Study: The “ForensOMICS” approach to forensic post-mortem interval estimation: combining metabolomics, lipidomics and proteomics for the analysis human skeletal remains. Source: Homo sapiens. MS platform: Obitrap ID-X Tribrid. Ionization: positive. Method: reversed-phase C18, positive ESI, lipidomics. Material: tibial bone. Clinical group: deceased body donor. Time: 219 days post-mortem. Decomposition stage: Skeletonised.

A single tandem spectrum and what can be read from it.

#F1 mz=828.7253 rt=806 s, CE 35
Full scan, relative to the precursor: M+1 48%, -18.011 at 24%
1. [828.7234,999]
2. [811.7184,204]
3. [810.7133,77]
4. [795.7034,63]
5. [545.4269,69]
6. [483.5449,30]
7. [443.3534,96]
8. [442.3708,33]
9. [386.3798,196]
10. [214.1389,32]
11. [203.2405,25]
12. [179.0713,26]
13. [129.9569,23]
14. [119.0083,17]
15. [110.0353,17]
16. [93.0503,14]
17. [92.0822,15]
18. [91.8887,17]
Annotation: Neutral losses: H2O to 810.7133. Low-mass fragments fit 110.0353 C4H4N3O+. Formula: undetermined. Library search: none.
